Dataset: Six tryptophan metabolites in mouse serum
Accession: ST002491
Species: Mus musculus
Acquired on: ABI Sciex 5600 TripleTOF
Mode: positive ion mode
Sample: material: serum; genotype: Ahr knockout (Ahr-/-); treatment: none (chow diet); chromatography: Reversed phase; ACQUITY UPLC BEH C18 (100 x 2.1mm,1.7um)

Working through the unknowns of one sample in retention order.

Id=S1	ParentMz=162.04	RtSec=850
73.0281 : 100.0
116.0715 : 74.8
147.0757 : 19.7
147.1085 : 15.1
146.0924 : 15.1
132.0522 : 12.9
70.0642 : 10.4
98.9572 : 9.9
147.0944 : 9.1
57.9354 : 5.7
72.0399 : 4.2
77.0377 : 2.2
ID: Low-mass fragments fit 73.0281 C3H5O2+. No confident formula. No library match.

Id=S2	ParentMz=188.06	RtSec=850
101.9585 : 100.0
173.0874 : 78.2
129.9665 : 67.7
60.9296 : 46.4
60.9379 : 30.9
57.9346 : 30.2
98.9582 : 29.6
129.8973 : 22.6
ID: Reads as inorganic or metal-containing ion. This scan alone may not settle the call.

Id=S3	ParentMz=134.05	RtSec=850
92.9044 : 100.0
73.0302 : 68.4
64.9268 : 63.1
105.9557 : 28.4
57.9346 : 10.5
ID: Reads as inorganic or metal-containing ion. This scan alone may not settle the call.

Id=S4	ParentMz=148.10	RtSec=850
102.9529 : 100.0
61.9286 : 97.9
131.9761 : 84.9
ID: Reads as inorganic or metal-containing ion. This scan alone may not settle the call.

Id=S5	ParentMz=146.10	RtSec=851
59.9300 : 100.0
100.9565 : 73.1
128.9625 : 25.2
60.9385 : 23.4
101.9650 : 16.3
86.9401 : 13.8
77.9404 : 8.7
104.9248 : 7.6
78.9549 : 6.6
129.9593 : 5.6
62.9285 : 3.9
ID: Reads as inorganic or metal-containing ion.

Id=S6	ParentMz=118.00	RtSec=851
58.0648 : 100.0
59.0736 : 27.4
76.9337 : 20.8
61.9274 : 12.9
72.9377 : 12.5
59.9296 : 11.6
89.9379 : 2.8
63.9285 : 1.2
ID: Reads as inorganic or metal-containing ion. This scan alone may not settle the call.

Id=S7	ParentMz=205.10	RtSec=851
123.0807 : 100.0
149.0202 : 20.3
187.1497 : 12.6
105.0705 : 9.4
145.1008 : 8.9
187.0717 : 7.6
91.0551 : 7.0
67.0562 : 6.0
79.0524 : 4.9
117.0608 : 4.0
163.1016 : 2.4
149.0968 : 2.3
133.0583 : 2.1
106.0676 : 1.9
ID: No confident formula. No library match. The spectrum may be mixed.

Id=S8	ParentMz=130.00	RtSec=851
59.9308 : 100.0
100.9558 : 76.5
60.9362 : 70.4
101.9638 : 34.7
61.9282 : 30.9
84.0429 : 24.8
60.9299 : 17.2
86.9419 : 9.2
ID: Reads as inorganic or metal-containing ion.

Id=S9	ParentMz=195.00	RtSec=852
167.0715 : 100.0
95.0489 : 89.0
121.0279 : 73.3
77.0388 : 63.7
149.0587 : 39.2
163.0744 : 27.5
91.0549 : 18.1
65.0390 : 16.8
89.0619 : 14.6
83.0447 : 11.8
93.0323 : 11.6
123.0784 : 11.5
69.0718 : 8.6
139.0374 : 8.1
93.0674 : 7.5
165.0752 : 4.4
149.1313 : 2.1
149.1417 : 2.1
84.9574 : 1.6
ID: No confident formula. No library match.

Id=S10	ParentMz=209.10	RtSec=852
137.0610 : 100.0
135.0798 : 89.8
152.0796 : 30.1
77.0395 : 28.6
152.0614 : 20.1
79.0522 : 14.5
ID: Reads as inorganic or metal-containing ion. This scan alone may not settle the call.

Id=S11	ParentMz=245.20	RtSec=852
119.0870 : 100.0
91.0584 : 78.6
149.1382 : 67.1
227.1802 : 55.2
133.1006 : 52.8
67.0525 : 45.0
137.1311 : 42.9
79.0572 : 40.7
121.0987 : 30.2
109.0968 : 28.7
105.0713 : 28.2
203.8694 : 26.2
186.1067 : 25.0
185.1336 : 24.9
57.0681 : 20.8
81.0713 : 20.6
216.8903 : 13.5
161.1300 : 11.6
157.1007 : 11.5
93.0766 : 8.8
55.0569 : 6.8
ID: Reads as inorganic or metal-containing ion. This scan alone may not settle the call.

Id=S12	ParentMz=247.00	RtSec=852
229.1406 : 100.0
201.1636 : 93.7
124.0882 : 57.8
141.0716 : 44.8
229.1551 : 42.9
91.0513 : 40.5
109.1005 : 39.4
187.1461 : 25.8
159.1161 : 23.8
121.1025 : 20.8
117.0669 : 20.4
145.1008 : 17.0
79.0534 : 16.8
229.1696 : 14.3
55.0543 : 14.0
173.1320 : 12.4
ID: Reads as inorganic or metal-containing ion. This scan alone may not settle the call.

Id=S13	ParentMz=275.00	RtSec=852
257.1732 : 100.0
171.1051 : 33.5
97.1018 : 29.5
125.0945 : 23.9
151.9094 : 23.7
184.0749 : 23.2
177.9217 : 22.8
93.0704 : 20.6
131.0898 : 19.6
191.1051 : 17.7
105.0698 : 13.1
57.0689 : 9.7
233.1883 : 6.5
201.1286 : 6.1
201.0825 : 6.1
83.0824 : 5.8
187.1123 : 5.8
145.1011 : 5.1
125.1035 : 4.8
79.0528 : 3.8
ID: Reads as inorganic or metal-containing ion. This scan alone may not settle the call.

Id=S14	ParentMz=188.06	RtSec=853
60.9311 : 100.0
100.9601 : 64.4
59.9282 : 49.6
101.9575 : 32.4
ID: Reads as inorganic or metal-containing ion. This scan alone may not settle the call.

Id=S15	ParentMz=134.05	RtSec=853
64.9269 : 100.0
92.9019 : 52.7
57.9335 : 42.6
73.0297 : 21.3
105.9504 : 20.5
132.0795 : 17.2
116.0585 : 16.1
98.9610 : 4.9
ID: Reads as inorganic or metal-containing ion.

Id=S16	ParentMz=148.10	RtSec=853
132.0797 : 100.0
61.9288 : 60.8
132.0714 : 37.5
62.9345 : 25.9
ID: Reads as inorganic or metal-containing ion. This scan alone may not settle the call.

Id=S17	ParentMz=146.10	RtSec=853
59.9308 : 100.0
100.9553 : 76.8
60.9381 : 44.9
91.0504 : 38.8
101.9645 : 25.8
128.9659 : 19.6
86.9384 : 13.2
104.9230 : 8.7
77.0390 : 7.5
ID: Reads as inorganic or metal-containing ion.

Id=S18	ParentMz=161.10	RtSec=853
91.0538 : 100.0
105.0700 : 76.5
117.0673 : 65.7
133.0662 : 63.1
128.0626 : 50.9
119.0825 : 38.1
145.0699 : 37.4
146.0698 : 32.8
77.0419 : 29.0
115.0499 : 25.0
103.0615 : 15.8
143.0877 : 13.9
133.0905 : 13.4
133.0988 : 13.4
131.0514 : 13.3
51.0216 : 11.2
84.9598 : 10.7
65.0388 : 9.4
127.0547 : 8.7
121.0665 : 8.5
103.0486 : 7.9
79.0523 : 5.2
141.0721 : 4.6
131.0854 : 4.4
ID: No confident formula. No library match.

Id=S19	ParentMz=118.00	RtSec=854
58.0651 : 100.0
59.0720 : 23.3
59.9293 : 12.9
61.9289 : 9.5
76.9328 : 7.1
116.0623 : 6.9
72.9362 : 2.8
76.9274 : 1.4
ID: Reads as inorganic or metal-containing ion. This scan alone may not settle the call.
